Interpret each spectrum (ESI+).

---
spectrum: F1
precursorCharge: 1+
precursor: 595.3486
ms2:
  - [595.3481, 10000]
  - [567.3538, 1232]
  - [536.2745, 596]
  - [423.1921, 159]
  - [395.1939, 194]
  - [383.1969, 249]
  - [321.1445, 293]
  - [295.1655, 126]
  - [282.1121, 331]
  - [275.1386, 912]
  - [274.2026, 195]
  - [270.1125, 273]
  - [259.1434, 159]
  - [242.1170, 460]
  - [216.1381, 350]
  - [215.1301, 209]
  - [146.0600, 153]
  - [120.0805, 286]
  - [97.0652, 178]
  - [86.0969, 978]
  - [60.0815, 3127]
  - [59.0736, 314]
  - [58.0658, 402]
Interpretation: Mass differences fit CO to 567.3538, C3H9N to 536.2745. Small ions: 120.0805 C8H10N+, 97.0652 C6H9O+, 86.0969 C5H12N+, 60.0815 C3H10N+, 58.0658 C3H8N+. Retention 285 s.

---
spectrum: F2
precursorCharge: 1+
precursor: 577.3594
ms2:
  - [577.3591, 10000, "C30H49N4O7+ (precursor)"]
  - [549.3644, 1737, "C29H49N4O6+ (loss of CO)"]
  - [535.5809, 105]
  - [518.2847, 684, "C27H40N3O7+ (loss of C3H9N)"]
  - [474.2574, 305]
  - [446.2654, 165, "C24H36N3O5+ (loss of C6H13NO2)"]
  - [361.2141, 125, "C20H29N2O4+"]
  - [300.2386, 101]
  - [295.1639, 453]
  - [248.1274, 400, "C14H18NO3+"]
  - [182.0820, 99, "C9H12NO3+"]
  - [180.1017, 391, "C10H14NO2+"]
  - [154.1218, 106]
  - [86.0968, 1145, "C5H12N+"]
  - [68.9359, 96]
  - [60.0814, 1221, "C3H10N+"]
Interpretation: Ion formula probably C30H49N4O7+. Estimated probability 0.51. Retention 285 s.

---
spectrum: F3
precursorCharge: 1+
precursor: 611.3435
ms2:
  - [611.3434, 10000, "C33H47N4O7+ (precursor)"]
  - [583.3506, 632, "C32H47N4O6+ (loss of CO)"]
  - [552.2678, 244]
  - [389.4137, 226]
  - [383.1960, 343, "C22H27N2O4+"]
  - [336.9091, 349]
  - [336.8748, 291]
  - [303.0506, 323]
  - [295.1670, 285, "C15H23N2O4+"]
  - [290.2009, 212]
  - [287.0538, 795]
  - [282.1134, 414, "C17H16NO3+"]
  - [275.1382, 361, "C15H19N2O3+"]
  - [214.0862, 439, "C13H12NO2+"]
  - [213.8611, 211]
  - [188.1069, 510, "C12H14NO+"]
  - [120.0812, 333, "C8H10N+"]
  - [86.0967, 1299, "C5H12N+"]
  - [60.0815, 1842, "C3H10N+"]
  - [58.0658, 312, "C3H8N+"]
Interpretation: Ion formula probably C33H47N4O7+. Estimated probability 0.51. Retention 285 s.

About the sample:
Organism or sample type: Notocactus
MS platform: Orbitrap Fusion
Material: stem
Setting: botanical garden, adult live plants
Title: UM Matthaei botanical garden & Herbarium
Keywords: Plant peptides
